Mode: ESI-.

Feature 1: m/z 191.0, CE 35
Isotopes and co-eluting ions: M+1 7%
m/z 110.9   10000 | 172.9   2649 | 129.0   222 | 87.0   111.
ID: Likely inorganic or metal-containing ion. A better scan would help confirm this. RT = 13.5 min

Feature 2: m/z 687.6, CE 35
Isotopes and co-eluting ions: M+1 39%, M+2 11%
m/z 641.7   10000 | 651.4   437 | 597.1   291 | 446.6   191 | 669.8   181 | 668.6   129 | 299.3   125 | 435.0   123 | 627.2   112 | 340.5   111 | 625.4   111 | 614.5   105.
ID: Likely inorganic or metal-containing ion. A better scan would help confirm this. RT = 102.5 min

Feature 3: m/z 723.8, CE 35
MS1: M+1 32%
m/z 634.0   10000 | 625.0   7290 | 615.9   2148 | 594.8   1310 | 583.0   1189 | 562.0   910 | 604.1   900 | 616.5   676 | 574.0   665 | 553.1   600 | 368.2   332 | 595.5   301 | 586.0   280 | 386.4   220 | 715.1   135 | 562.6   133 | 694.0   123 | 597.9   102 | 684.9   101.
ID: Likely multiply charged ion. Another ion of the same compound would help confirm this. RT = 35.3 min

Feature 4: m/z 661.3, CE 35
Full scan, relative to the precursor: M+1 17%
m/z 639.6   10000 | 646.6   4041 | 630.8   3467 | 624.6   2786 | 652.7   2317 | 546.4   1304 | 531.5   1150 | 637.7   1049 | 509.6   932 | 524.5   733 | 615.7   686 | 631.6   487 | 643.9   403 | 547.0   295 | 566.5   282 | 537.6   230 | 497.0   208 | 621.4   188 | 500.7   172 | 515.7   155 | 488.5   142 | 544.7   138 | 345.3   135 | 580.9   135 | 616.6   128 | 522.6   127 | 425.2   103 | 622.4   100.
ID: Likely multiply charged ion. Another ion of the same compound would help confirm this. RT = 37.8 min

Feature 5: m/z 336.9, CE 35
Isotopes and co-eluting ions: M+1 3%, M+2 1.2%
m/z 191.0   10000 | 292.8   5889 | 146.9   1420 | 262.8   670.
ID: Likely inorganic or metal-containing ion. A better scan would help confirm this. RT = 105.2 min

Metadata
Listed for the study as a whole: food metagenome, blank sample
Mass spectrometer: LTQ-FT (Thermo Fisher Scientific)
Run details: food: Lactic acid bacteria beverages; organism: food metagenome
Data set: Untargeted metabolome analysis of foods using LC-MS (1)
